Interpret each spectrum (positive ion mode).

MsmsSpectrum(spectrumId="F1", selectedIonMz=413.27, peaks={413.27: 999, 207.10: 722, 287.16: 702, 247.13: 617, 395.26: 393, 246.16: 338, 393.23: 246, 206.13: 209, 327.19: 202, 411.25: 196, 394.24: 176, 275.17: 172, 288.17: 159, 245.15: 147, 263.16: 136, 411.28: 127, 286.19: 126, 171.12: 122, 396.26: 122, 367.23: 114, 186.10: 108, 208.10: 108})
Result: Tentative composition C26H37O4+. Confidence 0.59. RT = 8.1 min

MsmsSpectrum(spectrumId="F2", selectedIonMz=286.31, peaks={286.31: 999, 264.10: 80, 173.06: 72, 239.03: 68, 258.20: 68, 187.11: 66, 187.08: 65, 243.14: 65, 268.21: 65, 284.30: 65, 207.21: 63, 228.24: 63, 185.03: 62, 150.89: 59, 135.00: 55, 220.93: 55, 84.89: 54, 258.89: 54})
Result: Tentative composition C18H40NO+. This scan alone may not settle the call. RT = 8.2 min

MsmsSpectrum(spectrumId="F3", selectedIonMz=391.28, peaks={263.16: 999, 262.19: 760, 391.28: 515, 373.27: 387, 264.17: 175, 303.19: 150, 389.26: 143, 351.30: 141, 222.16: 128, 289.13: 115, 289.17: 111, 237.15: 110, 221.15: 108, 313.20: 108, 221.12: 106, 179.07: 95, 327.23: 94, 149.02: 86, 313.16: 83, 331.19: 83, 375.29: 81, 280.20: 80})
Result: Tentative composition C24H39O4+. Confidence 0.60. RT = 8.7 min

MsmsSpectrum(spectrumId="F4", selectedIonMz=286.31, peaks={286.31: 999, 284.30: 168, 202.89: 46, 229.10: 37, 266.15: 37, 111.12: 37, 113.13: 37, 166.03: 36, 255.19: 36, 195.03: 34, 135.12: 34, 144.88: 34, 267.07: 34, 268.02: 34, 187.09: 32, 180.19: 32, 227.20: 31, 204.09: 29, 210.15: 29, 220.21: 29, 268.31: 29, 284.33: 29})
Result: Tentative composition C18H40NO+. RT = 8.8 min

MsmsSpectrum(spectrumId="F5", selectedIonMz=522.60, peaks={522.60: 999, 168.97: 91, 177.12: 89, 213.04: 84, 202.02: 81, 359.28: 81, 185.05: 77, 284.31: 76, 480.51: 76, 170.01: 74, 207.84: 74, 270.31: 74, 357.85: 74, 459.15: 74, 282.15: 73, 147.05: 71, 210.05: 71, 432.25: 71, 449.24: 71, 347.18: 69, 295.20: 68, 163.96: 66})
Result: Tentative composition C36H76N+. This scan alone may not settle the call. RT = 8.9 min

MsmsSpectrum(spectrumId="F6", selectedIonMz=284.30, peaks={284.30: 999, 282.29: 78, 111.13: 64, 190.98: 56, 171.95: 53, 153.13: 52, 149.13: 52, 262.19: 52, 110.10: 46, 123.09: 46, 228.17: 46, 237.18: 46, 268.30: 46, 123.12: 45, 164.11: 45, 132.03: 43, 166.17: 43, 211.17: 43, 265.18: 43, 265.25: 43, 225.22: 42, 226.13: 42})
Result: Tentative composition C18H38NO+. This scan alone may not settle the call. RT = 8.9 min

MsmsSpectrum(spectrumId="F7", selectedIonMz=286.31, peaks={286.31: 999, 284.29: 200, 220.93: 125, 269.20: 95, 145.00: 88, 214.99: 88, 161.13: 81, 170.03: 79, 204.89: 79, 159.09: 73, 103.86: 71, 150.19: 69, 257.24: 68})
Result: Ion formula C18H40NO+; adduct and structure open. This scan alone may not settle the call. RT = 9.2 min

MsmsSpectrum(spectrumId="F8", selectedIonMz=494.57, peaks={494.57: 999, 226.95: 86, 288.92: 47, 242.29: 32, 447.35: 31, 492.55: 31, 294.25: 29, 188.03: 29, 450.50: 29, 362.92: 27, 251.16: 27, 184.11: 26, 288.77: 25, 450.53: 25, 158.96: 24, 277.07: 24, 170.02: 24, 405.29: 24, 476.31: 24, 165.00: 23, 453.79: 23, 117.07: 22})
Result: Tentative composition C34H72N+. This scan alone may not settle the call. RT = 9.3 min

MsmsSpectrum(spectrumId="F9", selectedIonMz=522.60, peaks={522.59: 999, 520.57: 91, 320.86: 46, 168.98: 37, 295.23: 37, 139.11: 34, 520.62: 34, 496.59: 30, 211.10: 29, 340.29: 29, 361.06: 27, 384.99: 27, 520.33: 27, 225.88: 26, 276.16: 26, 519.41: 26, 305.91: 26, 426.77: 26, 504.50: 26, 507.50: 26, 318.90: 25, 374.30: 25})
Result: Tentative composition C36H76N+. This scan alone may not settle the call. RT = 9.4 min

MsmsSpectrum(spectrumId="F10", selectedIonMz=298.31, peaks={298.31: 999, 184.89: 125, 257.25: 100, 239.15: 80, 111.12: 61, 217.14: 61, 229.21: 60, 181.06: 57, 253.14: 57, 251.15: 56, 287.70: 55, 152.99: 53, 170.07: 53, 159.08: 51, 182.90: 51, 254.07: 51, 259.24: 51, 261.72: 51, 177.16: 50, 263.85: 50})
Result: Tentative composition C19H40NO+. This scan alone may not settle the call. RT = 9.8 min

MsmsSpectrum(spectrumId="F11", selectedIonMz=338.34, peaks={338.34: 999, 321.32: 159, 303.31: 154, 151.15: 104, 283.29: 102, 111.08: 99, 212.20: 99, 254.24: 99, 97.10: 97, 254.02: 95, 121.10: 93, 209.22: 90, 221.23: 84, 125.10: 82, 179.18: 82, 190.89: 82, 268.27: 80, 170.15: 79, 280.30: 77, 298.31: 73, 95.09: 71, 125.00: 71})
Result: Tentative composition C22H44NO+. RT = 10.1 min

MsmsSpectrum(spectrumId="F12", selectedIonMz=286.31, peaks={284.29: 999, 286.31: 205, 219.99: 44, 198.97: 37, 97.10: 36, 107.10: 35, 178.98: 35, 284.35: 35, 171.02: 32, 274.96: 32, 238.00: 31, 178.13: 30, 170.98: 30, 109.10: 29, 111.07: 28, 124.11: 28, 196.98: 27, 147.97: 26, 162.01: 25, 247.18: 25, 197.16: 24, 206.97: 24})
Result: Tentative composition C18H40NO+. RT = 10.1 min

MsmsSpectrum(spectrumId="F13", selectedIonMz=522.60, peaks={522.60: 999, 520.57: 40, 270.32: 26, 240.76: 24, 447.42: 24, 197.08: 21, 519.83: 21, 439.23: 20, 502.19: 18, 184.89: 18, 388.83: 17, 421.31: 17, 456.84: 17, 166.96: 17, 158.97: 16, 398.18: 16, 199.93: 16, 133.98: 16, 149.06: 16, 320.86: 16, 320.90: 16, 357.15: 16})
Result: Tentative composition C36H76N+. This scan alone may not settle the call. RT = 10.5 min

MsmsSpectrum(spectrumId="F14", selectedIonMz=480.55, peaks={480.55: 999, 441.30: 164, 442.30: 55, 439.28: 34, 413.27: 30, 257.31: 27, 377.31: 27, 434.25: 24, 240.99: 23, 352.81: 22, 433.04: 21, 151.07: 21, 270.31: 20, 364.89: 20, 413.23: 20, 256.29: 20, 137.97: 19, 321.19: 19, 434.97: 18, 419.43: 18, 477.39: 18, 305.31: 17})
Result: Tentative composition C33H70N+. This scan alone may not settle the call. RT = 10.5 min

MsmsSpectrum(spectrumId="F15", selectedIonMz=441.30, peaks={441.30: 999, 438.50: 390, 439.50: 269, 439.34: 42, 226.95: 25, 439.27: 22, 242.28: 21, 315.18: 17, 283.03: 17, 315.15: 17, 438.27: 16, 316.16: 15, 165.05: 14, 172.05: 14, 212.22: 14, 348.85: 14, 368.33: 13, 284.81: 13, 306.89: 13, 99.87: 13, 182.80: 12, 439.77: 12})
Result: Tentative composition C26H42NaO4+. RT = 10.5 min

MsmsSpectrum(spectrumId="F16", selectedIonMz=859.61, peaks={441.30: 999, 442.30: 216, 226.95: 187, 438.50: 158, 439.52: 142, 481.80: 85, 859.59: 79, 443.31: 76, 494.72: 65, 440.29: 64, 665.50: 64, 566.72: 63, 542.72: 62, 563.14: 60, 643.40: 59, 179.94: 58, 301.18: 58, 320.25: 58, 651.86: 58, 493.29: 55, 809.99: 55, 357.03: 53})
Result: Ion formula C52H84NaO8+; adduct and structure open. This scan alone may not settle the call. Confidence 0.97. RT = 10.6 min

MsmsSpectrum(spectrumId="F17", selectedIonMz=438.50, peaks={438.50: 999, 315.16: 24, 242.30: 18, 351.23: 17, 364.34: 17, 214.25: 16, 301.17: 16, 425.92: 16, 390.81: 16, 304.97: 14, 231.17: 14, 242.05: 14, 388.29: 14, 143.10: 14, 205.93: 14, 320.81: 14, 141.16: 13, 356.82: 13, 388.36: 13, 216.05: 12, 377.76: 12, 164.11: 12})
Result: Tentative composition C30H64N+. This scan alone may not settle the call. RT = 10.6 min

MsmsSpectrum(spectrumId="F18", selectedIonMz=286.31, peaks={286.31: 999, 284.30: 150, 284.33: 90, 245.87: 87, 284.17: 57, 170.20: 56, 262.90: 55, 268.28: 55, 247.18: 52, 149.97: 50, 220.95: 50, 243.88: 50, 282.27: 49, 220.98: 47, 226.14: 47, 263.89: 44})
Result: Ion formula C18H40NO+; adduct and structure open. This scan alone may not settle the call. RT = 10.9 min

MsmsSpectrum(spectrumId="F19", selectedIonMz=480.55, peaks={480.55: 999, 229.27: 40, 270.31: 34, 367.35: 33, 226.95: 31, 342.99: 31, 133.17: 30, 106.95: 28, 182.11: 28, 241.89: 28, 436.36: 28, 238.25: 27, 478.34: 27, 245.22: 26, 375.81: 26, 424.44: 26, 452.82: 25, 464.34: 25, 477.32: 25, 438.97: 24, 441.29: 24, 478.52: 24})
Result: Tentative composition C33H70N+. This scan alone may not settle the call. RT = 11.1 min

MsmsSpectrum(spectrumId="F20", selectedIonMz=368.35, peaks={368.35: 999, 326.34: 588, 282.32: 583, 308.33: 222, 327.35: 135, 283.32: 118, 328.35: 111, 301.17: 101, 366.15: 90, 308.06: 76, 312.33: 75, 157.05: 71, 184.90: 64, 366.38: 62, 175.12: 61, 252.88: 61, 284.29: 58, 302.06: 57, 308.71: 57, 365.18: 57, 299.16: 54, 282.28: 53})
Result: Tentative composition C23H46NO2+. Confidence 0.55. RT = 11.1 min

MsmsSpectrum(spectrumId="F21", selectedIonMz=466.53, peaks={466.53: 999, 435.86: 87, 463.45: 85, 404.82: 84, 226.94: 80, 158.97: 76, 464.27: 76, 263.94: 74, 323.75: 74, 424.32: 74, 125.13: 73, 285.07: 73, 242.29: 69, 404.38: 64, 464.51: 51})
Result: Tentative composition C32H68N+. This scan alone may not settle the call. RT = 11.2 min

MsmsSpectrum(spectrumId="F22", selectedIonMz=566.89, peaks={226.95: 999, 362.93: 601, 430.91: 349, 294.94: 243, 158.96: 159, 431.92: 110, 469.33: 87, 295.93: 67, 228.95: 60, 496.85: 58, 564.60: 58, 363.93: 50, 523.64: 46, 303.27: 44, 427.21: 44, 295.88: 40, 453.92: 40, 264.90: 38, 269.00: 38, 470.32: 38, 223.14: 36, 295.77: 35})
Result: Likely inorganic or metal-containing ion. Confidence 0.80. RT = 11.2 min

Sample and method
Sample origin: Cyanobacteria
Acquired on: maXis
Preparation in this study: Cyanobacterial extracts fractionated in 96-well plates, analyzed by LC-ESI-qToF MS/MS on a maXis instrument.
Method: LC-ESI-qToF MS/MS, maXis
Dataset: Cyanobacteria
MassIVE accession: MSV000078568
